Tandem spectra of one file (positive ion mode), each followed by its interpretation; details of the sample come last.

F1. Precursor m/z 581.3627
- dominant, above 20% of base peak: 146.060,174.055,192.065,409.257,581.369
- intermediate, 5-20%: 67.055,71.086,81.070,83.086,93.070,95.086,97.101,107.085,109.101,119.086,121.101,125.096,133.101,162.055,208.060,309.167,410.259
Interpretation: Fragments with one fitting formula: 133.101 C10H13+, 121.101 C9H13+, 119.086 C9H11+, 109.101 C8H13+, 107.085 C8H11+, 97.101 C7H13+, 95.086 C7H11+, 93.070 C7H9+, 83.086 C6H11+, 81.070 C6H9+, 71.086 C5H11+, 67.055 C5H7+. Retention time: 4.9 min.

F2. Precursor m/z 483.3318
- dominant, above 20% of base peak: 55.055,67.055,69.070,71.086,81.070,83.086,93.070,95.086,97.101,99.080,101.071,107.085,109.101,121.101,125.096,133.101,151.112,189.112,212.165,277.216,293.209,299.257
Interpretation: Ion formula probably C27H47O7+. The call may need more than this one scan. Retention time: 4.9 min.
Peak formulas, by exact mass: 299.257 C18H35O3+; 293.209 C18H29O3+; 277.216 C18H29O2+; 189.112 C9H17O4+; 151.112 C10H15O+; 133.101 C10H13+; 125.096 C8H13O+; 121.101 C9H13+; 109.101 C8H13+; 107.085 C8H11+; 99.080 C6H11O+; 97.101 C7H13+; 95.086 C7H11+; 93.070 C7H9+; 83.086 C6H11+; 81.070 C6H9+; 71.086 C5H11+; 69.070 C5H9+; 67.055 C5H7+; 55.055 C4H7+

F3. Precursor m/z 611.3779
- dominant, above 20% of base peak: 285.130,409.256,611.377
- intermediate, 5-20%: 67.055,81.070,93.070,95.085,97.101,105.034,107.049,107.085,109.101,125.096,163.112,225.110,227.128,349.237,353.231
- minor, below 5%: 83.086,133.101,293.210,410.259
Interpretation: Fragments with one fitting formula: 133.101 C10H13+, 109.101 C8H13+, 107.085 C8H11+, 97.101 C7H13+, 95.085 C7H11+, 93.070 C7H9+, 83.086 C6H11+, 81.070 C6H9+, 67.055 C5H7+. Retention time: 4.9 min.

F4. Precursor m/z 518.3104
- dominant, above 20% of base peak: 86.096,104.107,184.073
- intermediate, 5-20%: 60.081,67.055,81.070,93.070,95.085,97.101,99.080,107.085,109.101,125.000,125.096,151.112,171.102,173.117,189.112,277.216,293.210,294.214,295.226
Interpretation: Formula candidates: C29H44NO7+ (92% of fragment height). If C29H44NO7+: assigned ions: 295.226 C18H31O3+, 293.210 C18H29O3+, 277.216 C18H29O2+, 189.112 C9H17O4+, 173.117 C9H17O3+, 171.102 C9H15O3+, 151.112 C10H15O+, 125.096 C8H13O+, 109.101 C8H13+, 107.085 C8H11+, 99.080 C6H11O+, 97.101 C7H13+, 95.085 C7H11+, 93.070 C7H9+, 81.070 C6H9+, 67.055 C5H7+. Retention time: 4.9 min.

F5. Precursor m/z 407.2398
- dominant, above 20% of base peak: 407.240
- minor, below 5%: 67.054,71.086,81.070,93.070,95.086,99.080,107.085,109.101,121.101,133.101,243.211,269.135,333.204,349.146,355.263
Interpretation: Ion formula probably C21H36NaO6+. Retention time: 4.9 min.
Peak formulas, by exact mass: 407.240 C21H36NaO6+ (precursor); 333.204 C18H30NaO4+ (C3H6O2 lost); 269.135 C12H22NaO5+; 243.211 C18H27+; 133.101 C10H13+; 121.101 C9H13+; 109.101 C8H13+; 107.085 C8H11+; 99.080 C6H11O+; 95.086 C7H11+; 93.070 C7H9+; 81.070 C6H9+; 71.086 C5H11+; 67.054 C5H7+

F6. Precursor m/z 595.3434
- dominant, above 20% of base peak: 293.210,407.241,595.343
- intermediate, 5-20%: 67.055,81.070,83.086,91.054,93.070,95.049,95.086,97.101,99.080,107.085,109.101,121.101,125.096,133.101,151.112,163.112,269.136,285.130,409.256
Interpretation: Fragments with one fitting formula: 133.101 C10H13+, 121.101 C9H13+, 109.101 C8H13+, 107.085 C8H11+, 97.101 C7H13+, 95.086 C7H11+, 93.070 C7H9+, 91.054 C7H7+, 83.086 C6H11+, 81.070 C6H9+, 67.055 C5H7+. Formula candidates: C30H52NaO10+ (100% of fragment height). Retention time: 4.9 min.

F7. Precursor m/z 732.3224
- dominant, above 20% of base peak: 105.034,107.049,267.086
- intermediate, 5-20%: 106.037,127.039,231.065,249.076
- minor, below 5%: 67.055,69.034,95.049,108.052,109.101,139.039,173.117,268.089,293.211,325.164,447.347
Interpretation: Formula candidates: C37H50NO14+ (93% of fragment height). Retention time: 4.9 min.

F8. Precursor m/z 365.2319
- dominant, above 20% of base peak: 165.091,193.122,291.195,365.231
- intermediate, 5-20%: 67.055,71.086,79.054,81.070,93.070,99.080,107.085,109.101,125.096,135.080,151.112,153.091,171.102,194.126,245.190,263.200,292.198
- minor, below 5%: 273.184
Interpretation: Ion formula probably C19H34NaO5+. A better scan would help confirm this. Retention time: 5.0 min.
Peak formulas, by exact mass: 365.231 C19H34NaO5+ (precursor); 263.200 C17H27O2+; 245.190 C17H25O+; 193.122 C12H17O2+; 171.102 C9H15O3+; 165.091 C10H13O2+; 153.091 C9H13O2+; 151.112 C10H15O+; 135.080 C9H11O+; 125.096 C8H13O+; 109.101 C8H13+; 107.085 C8H11+; 99.080 C6H11O+; 93.070 C7H9+; 81.070 C6H9+; 79.054 C6H7+; 71.086 C5H11+; 67.055 C5H7+

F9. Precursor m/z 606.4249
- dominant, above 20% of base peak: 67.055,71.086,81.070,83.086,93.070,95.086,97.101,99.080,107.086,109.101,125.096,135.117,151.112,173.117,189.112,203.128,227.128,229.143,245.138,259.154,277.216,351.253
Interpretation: Fragments with one fitting formula: 135.117 C10H15+, 109.101 C8H13+, 107.086 C8H11+, 97.101 C7H13+, 95.086 C7H11+, 93.070 C7H9+, 83.086 C6H11+, 81.070 C6H9+, 71.086 C5H11+, 67.055 C5H7+. Retention time: 5.0 min.

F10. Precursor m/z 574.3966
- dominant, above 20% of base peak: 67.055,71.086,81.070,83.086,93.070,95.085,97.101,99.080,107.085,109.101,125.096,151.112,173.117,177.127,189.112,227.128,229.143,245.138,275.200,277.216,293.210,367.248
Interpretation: Ion formula probably C30H56NO9+. A better scan would help confirm this. Retention time: 5.0 min.
Peak formulas, by exact mass: 367.248 C21H35O5+; 293.210 C18H29O3+; 277.216 C18H29O2+; 275.200 C18H27O2+; 245.138 C12H21O5+; 229.143 C12H21O4+; 227.128 C12H19O4+; 189.112 C9H17O4+; 177.127 C12H17O+; 173.117 C9H17O3+; 151.112 C10H15O+; 125.096 C8H13O+; 109.101 C8H13+; 107.085 C8H11+; 99.080 C6H11O+; 97.101 C7H13+; 95.085 C7H11+; 93.070 C7H9+; 83.086 C6H11+; 81.070 C6H9+; 71.086 C5H11+; 67.055 C5H7+

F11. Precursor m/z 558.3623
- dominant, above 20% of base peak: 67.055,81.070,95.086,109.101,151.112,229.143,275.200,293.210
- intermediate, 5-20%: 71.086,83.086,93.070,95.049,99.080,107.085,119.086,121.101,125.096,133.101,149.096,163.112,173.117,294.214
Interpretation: Likely formula C29H48O9 ([M+NH4]+, ion C29H52NO9+). A better scan would help confirm this. Retention time: 5.0 min.
Peak formulas, by exact mass: 293.210 C18H29O3+; 275.200 C18H27O2+; 229.143 C12H21O4+; 173.117 C9H17O3+; 163.112 C11H15O+; 151.112 C10H15O+; 149.096 C10H13O+; 133.101 C10H13+; 125.096 C8H13O+; 121.101 C9H13+; 119.086 C9H11+; 109.101 C8H13+; 107.085 C8H11+; 99.080 C6H11O+; 95.086 C7H11+; 95.049 C6H7O+; 93.070 C7H9+; 83.086 C6H11+; 81.070 C6H9+; 71.086 C5H11+; 67.055 C5H7+

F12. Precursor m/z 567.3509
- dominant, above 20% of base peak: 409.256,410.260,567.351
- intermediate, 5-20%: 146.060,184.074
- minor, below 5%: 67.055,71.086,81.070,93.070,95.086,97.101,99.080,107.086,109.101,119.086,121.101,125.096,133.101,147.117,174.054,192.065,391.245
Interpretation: Ion formula probably C31H51O9+. A better scan would help confirm this. Retention time: 5.0 min.
Peak formulas, by exact mass: 567.351 C31H51O9+ (precursor); 409.256 C23H37O6+

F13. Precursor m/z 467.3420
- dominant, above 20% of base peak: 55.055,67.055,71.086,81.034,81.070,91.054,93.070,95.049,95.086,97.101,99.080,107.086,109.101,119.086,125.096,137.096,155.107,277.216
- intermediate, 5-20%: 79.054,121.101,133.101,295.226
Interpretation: Fragments with one fitting formula: 133.101 C10H13+, 121.101 C9H13+, 119.086 C9H11+, 109.101 C8H13+, 107.086 C8H11+, 97.101 C7H13+, 95.086 C7H11+, 93.070 C7H9+, 91.054 C7H7+, 81.070 C6H9+, 79.054 C6H7+, 71.086 C5H11+, 67.055 C5H7+, 55.055 C4H7+. Retention time: 5.0 min.

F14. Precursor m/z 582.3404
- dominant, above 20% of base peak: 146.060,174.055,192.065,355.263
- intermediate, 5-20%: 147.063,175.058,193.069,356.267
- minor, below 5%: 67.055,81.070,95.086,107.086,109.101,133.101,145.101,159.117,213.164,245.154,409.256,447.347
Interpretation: Likely formula C34H47NO7 ([M+H]+, ion C34H48NO7+). Class: Steroids and steroid derivatives. A better scan would help confirm this. Retention time: 5.0 min.
Peak formulas, by exact mass: 409.256 C23H37O6+; 355.263 C24H35O2+; 192.065 C10H10NO3+; 174.055 C10H8NO2+; 146.060 C9H8NO+
Possible structures for C34H47NO7 [M+H]+ (probability): CC(CCC(=O)O)C1CCC2C3C(O)CC4CC(OC(=O)CC5C(=O)Nc6ccccc65)CCC4(C)C3CC(O)C12C (in silico): 13%; other: 87%

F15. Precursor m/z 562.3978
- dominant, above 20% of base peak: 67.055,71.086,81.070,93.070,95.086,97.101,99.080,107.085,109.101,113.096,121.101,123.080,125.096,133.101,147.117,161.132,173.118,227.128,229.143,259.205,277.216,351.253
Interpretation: Fragments with one fitting formula: 173.118 C9H17O3+, 161.132 C12H17+, 147.117 C11H15+, 133.101 C10H13+, 121.101 C9H13+, 109.101 C8H13+, 107.085 C8H11+, 97.101 C7H13+, 95.086 C7H11+, 93.070 C7H9+, 81.070 C6H9+, 71.086 C5H11+, 67.055 C5H7+. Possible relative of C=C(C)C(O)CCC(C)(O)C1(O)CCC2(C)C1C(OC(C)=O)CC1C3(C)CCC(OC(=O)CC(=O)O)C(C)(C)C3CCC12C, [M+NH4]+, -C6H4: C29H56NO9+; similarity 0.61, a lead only. Retention time: 5.0 min.

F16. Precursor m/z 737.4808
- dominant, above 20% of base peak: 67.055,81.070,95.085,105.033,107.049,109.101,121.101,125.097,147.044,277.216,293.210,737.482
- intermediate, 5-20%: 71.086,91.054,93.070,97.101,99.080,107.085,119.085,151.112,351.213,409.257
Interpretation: Fragments with one fitting formula: 151.112 C10H15O+, 125.097 C8H13O+, 121.101 C9H13+, 119.085 C9H11+, 109.101 C8H13+, 107.085 C8H11+, 97.101 C7H13+, 95.085 C7H11+, 93.070 C7H9+, 91.054 C7H7+, 81.070 C6H9+, 71.086 C5H11+, 67.055 C5H7+. Formula candidates: C41H69O11+ (96% of fragment height); C39H70NaO11+ (100% of fragment height). Retention time: 5.0 min.

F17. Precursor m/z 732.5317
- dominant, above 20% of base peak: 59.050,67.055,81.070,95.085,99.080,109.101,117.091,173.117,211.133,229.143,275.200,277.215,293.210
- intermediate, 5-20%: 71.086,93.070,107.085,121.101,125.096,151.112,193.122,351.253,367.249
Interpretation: Fragments with one fitting formula: 121.101 C9H13+, 109.101 C8H13+, 107.085 C8H11+, 95.085 C7H11+, 93.070 C7H9+, 81.070 C6H9+, 71.086 C5H11+, 67.055 C5H7+, 59.050 C3H7O+. Formula candidates: C43H75NO6P+ (100% of fragment height). Retention time: 5.0 min.

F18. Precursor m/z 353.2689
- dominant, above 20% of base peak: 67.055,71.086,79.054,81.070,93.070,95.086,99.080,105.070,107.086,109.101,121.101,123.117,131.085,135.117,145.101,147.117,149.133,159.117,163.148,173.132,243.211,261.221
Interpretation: Tentatively the lipid MG 18:3 (C21H36O4, [M+H]+). Retention time: 5.0 min.
Peak formulas, by exact mass: 261.221 C18H29O+ (C3H8O3 lost); 243.211 C18H27+; 173.132 C13H17+; 163.148 C12H19+; 159.117 C12H15+; 149.133 C11H17+; 147.117 C11H15+; 145.101 C11H13+; 135.117 C10H15+; 131.085 C10H11+; 123.117 C9H15+; 121.101 C9H13+; 109.101 C8H13+; 107.086 C8H11+; 105.070 C8H9+; 99.080 C6H11O+; 95.086 C7H11+; 93.070 C7H9+; 81.070 C6H9+; 79.054 C6H7+; 71.086 C5H11+; 67.055 C5H7+

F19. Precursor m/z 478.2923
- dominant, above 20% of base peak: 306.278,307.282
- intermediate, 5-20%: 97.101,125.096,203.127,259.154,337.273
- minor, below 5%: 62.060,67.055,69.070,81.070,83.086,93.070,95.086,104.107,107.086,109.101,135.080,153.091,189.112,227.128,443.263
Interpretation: Tentatively GP-NAE 18:2, CCCCCC=CCC=CCCCCCCCC(=O)NCCOP(=O)(O)OCC(O)CO or a related isomer (C23H44NO7P, [M+H]+). Class: Glycerophospholipids. Retention time: 5.1 min.
Peak formulas, by exact mass: 337.273 C21H37O3+; 306.278 C20H36NO+; 203.127 C10H19O4+; 189.112 C9H17O4+; 125.096 C8H13O+; 107.086 C8H11+; 97.101 C7H13+; 95.086 C7H11+; 81.070 C6H9+
Possible structures for C23H44NO7P [M+H]+ (probability): GP-NAE 18:2, CCCCCC=CCC=CCCCCCCCC(=O)NCCOP(=O)(O)OCC(O)CO: 60%; other: 40%

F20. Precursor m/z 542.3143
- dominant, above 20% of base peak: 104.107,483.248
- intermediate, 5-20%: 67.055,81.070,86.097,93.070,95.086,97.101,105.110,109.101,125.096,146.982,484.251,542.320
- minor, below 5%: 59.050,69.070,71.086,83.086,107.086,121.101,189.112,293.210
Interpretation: Fragments with one fitting formula: 109.101 C8H13+, 104.107 C5H14NO+, 97.101 C7H13+, 95.086 C7H11+, 93.070 C7H9+, 86.097 C5H12N+, 81.070 C6H9+, 67.055 C5H7+. Formula candidates: C28H48NO7S+ (82% of fragment height). Retention time: 5.1 min.

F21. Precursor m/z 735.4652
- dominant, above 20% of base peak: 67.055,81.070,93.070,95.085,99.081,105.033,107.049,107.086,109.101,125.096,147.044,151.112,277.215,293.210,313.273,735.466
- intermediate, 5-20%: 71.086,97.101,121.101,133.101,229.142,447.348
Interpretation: Fragments with one fitting formula: 133.101 C10H13+, 121.101 C9H13+, 109.101 C8H13+, 107.086 C8H11+, 97.101 C7H13+, 95.085 C7H11+, 93.070 C7H9+, 81.070 C6H9+, 71.086 C5H11+, 67.055 C5H7+. Formula candidates: C41H67O11+ (100% of fragment height). Retention time: 5.1 min.

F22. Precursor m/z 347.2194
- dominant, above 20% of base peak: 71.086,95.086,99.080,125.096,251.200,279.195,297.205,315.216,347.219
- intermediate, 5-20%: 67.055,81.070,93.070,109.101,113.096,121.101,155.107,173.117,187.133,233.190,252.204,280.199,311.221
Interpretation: Likely formula C19H32O4 ([M+Na]+, ion C19H32NaO4+). A better scan would help confirm this. Retention time: 5.1 min.
Peak formulas, by exact mass: 347.219 C19H32NaO4+ (precursor); 279.195 C17H27O3+ (C2H5NaO lost); 251.200 C16H27O2+ (C3H5NaO2 lost); 233.190 C16H25O+; 187.133 C10H19O3+; 173.117 C9H17O3+; 155.107 C9H15O2+; 125.096 C8H13O+; 121.101 C9H13+; 113.096 C7H13O+; 109.101 C8H13+; 99.080 C6H11O+; 95.086 C7H11+; 93.070 C7H9+; 81.070 C6H9+; 71.086 C5H11+; 67.055 C5H7+

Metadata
Species: Mus musculus
Acquired on: Q Exactive
Strain: C57BL/6N
Material: feces
Method: C18 UHPLC, Q Exactive, positive mode
Data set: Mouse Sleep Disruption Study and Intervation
Tags: Sleep Disruption
Accession: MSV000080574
